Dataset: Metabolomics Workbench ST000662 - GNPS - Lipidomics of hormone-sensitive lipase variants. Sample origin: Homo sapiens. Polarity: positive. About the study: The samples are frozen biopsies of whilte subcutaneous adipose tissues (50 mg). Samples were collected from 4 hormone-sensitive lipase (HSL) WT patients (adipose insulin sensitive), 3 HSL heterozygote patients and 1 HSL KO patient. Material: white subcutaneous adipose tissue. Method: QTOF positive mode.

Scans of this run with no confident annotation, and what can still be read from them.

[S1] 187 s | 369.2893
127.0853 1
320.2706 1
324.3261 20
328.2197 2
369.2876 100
Tentative composition C20H43NaO2P+. Another ion of the same compound would help confirm this.

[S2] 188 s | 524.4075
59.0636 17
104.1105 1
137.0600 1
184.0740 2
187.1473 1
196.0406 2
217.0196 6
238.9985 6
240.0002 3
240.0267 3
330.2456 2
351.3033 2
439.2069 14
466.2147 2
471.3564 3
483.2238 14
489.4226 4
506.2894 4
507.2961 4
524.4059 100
Tentative composition C27H59NO6P+.

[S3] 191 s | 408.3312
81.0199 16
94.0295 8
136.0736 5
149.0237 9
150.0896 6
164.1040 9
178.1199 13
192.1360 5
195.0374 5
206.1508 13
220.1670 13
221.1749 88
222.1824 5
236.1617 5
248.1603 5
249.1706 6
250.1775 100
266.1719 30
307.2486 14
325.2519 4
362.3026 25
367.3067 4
Small ions: 94.0295 C5H4NO+. Tentative formulas, best first: C21H46NO6+ 0.28. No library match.

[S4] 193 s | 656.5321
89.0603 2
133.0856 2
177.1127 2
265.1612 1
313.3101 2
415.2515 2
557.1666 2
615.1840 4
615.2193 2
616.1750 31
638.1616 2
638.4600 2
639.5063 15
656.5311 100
Precursor loses NH3 to 639.5063. Small ions: 89.0603 C4H9O2+. Formula: undetermined. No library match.

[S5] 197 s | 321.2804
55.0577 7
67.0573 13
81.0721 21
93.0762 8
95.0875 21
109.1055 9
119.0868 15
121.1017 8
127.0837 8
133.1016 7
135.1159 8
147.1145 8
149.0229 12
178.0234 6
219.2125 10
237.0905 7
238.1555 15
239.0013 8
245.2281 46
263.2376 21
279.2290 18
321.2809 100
Tentative composition C21H37O2+. Another ion of the same compound would help confirm this.

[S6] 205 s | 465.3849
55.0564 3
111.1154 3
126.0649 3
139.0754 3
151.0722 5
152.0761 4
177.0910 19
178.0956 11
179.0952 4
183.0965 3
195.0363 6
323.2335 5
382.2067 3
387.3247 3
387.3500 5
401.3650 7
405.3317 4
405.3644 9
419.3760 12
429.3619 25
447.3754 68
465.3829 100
Precursor loses H2O to 447.3754, C2H4O2 to 405.3644. Formula: undetermined. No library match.

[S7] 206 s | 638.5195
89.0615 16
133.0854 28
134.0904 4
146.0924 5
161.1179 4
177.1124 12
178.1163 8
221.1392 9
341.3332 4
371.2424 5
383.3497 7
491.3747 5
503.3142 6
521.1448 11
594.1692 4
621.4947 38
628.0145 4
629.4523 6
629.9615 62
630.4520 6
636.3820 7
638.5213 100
Precursor loses NH3 to 621.4947. Small ions: 161.1179 C8H17O3+. Formula: undetermined. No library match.

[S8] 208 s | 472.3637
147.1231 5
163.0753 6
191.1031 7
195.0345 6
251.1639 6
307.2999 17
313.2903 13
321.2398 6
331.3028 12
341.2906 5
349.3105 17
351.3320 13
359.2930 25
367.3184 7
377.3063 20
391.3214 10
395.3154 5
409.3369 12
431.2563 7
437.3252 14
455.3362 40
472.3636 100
Formula: undetermined. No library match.
